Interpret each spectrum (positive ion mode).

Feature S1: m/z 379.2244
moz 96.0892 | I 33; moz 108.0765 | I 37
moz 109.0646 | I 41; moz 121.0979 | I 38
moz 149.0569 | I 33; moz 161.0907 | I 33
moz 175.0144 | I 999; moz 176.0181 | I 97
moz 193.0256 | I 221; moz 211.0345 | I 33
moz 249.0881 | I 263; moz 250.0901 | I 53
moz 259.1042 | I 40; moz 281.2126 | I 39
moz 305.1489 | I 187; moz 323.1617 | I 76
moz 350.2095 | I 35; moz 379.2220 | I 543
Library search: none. Ranked ion formulas (unconfirmed): C23H32NaO3+ (64% of fragment height). It comes off at 349 s.

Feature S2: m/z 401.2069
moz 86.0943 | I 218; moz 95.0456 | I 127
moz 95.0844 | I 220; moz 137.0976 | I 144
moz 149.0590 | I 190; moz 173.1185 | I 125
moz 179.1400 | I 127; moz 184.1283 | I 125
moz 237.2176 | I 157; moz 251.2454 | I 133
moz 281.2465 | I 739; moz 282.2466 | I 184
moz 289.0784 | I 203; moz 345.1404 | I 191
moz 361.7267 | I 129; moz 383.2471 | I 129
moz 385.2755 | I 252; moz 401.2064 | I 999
Tentative composition C22H29N2O5+. Another ion of the same compound would help confirm this. It comes off at 349 s.

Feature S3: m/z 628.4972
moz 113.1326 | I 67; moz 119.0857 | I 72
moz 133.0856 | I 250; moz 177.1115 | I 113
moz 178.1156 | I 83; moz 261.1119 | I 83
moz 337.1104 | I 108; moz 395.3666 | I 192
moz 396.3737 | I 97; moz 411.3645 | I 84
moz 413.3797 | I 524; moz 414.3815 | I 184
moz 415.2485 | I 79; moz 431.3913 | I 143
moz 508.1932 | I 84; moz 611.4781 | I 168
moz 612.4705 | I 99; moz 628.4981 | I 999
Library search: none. No formula scored well. By mass alone: 133.0856 C6H13O3+, 119.0857 C9H11+, 113.1326 C8H17+. Possible markers: 133.0856 (polyethylene glycol unit). It comes off at 419 s.

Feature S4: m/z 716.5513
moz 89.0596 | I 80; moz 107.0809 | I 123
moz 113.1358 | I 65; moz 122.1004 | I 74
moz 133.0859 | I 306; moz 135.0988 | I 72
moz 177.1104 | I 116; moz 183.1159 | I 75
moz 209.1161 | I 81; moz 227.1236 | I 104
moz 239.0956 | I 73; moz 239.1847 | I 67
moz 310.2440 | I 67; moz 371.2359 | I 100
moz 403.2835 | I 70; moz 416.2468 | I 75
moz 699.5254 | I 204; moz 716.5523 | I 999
Tentative composition C36H78NO12+. A better scan would help confirm this. It comes off at 425 s.

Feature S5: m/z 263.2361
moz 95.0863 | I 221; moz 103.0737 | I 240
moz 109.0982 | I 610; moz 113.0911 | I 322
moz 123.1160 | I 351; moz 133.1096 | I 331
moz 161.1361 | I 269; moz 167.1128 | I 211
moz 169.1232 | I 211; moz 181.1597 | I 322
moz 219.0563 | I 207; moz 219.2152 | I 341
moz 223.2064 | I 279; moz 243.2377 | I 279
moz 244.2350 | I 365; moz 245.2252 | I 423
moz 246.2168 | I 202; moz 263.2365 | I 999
Ion formula C18H31O+; adduct and structure open. A better scan would help confirm this. Much of the strong signal is not assigned to this ion. It comes off at 444 s.

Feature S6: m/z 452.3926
moz 89.0585 | I 62; moz 99.1155 | I 67 | ion C7H15+
moz 103.0731 | I 61; moz 109.0625 | I 72
moz 127.1395 | I 62; moz 133.0847 | I 179
moz 147.1102 | I 75; moz 215.1813 | I 92
moz 239.1459 | I 175; moz 246.2325 | I 74
moz 347.3149 | I 114 | ion C20H43O4+ loss of C4H11NO2; moz 395.3624 | I 71
moz 417.3339 | I 80; moz 432.7354 | I 64
moz 435.3667 | I 999 | ion C24H51O6+ loss of NH3; moz 436.3679 | I 187
moz 438.3774 | I 65; moz 452.3957 | I 209 | ion C24H54NO6+ precursor
Tentative composition C24H54NO6+. A better scan would help confirm this. It comes off at 447 s.
Ranked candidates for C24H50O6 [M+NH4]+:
24% CCCCCCCCCCCCCCOCCOCCOCCOCCOCCO
76% something else

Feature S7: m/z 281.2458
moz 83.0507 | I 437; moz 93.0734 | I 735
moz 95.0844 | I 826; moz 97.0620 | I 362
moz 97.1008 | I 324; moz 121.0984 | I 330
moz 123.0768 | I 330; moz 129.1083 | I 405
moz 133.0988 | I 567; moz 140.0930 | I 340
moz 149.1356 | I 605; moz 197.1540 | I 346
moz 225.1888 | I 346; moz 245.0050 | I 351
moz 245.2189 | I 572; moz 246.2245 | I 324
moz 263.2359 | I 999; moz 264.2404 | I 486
Ion formula C18H33O2+; adduct and structure open. A better scan would help confirm this. Much of the strong signal is not assigned to this ion. It comes off at 454 s.

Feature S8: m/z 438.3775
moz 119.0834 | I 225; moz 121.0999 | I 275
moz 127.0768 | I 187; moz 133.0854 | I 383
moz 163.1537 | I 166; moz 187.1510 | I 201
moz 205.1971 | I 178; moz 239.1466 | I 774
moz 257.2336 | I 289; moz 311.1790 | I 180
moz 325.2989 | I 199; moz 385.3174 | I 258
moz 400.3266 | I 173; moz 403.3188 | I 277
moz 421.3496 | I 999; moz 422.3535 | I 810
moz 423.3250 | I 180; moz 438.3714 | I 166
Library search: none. Ranked ion formulas (unconfirmed): C27H52NOS+ (39% of fragment height). Mass differences fit NH3 to 421.3496. By mass alone: 163.1537 C6H19N4O+, 121.0999 C9H13+. It comes off at 455 s.

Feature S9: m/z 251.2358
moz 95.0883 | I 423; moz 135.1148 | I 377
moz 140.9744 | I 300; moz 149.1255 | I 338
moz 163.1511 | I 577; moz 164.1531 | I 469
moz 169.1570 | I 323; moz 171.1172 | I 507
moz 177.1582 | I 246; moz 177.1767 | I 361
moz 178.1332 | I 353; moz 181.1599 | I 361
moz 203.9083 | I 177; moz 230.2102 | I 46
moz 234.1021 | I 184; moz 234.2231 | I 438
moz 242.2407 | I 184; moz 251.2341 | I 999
Tentative composition C17H31O+. A better scan would help confirm this. Much of the strong signal is not assigned to this ion. It comes off at 456 s.

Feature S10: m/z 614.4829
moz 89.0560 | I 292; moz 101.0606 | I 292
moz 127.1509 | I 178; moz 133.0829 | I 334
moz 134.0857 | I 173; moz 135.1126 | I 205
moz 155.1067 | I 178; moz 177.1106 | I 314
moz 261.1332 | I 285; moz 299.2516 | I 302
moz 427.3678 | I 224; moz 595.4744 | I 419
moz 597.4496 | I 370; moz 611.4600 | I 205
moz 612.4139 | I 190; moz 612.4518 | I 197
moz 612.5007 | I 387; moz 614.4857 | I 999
Tentative composition C31H68NO10+. It comes off at 483 s.

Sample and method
Organism or sample type: Homo sapiens
MS platform: maXis
Preparation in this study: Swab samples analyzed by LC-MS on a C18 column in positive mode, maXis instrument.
Material: skin swab, eye
Method: C18 column, positive mode, maXis
Study: Surferbiome London
